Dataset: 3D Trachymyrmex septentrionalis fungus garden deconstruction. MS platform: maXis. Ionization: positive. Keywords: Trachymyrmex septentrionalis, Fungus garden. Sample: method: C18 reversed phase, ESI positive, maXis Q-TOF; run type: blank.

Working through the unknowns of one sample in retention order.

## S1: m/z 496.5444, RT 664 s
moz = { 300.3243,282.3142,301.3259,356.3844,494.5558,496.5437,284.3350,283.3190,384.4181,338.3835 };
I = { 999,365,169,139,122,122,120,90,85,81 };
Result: Composition C33H70NO+; not identified further. A better scan would help confirm this.

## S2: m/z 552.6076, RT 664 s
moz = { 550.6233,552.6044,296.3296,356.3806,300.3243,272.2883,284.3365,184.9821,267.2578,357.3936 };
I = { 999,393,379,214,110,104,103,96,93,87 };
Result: Tentative composition C37H78NO+. Some main peaks are unassigned, so the spectrum may be mixed.

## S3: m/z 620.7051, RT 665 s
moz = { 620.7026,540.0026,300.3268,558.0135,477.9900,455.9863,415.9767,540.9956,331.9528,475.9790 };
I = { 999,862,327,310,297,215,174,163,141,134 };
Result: Likely inorganic or metal-containing ion. A better scan would help confirm this. Estimated probability 0.76.

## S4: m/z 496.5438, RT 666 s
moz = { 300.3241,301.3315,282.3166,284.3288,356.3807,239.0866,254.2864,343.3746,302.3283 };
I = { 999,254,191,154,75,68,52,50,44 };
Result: Composition C33H70NO+; not identified further. A better scan would help confirm this.

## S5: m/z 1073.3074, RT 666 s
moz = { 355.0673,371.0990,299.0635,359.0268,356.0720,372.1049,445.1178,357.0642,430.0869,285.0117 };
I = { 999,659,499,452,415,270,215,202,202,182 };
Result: Likely siloxane background ion. Estimated probability 0.95.

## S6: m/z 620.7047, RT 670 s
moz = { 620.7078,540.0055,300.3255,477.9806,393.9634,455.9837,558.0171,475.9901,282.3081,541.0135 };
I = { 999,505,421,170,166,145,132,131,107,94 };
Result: Likely inorganic or metal-containing ion. A better scan would help confirm this. Estimated probability 0.77.

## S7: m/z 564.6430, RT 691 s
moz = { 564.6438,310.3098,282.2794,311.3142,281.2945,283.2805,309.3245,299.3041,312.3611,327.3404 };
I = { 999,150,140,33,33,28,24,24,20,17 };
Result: Tentative composition C39H82N+. A better scan would help confirm this.

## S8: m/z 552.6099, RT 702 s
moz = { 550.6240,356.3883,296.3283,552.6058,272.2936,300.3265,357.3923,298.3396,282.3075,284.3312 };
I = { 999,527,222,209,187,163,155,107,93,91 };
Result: Tentative composition C37H78NO+.

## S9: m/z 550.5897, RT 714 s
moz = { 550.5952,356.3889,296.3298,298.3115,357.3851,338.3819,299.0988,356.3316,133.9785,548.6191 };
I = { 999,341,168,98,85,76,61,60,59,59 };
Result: Tentative composition C37H76NO+. A better scan would help confirm this.

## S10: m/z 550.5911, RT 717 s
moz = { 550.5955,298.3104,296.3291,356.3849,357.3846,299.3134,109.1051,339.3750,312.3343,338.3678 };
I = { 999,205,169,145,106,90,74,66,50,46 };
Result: Tentative composition C37H76NO+.

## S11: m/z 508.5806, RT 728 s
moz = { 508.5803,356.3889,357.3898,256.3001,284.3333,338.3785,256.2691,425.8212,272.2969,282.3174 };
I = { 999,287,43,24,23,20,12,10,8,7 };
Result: Tentative composition C35H74N+. A better scan would help confirm this.

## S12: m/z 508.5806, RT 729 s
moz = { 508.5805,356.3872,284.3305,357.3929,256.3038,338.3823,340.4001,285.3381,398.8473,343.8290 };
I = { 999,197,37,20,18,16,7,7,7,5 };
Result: Tentative composition C35H74N+. A better scan would help confirm this.

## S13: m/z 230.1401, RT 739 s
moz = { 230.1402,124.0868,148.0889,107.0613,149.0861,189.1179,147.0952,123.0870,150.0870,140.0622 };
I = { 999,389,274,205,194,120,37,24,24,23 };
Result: Tentative composition C12H16N5+. Another ion of the same compound would help confirm this. Estimated probability 0.60.
Fragment ions: 107.0613 C6H7N2+ | 124.0868 C6H10N3+ | 230.1402 C12H16N5+ precursor

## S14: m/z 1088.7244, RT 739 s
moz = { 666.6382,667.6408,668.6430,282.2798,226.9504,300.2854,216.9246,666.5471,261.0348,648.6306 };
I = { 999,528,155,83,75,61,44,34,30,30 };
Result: Tentative composition C54H107NO18P+. Class: Sphingolipids. Estimated probability 0.73.
Fragment ions: 282.2798 C18H36NO+

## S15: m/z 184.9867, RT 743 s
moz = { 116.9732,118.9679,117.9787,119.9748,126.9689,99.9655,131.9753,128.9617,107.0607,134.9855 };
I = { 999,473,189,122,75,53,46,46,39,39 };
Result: Likely inorganic or metal-containing ion. Estimated probability 0.80.

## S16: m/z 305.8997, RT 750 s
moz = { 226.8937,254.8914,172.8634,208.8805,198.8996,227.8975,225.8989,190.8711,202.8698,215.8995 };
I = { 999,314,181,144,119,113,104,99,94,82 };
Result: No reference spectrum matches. Tentative formulas, best first: C7H5BrN3O2S2+ (score 0.13, explains 53%).

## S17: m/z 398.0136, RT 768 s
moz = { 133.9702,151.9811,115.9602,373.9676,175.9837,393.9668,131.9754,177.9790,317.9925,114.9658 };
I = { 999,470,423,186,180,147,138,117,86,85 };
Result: Likely inorganic or metal-containing ion. Estimated probability 0.80.

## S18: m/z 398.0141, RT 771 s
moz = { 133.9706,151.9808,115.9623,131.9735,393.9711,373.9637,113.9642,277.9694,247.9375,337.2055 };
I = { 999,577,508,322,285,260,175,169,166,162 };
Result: Likely inorganic or metal-containing ion. Estimated probability 0.80.

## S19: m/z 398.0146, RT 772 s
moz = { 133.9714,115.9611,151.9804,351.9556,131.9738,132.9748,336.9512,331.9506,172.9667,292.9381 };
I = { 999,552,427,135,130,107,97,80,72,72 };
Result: Likely inorganic or metal-containing ion. Estimated probability 0.80.
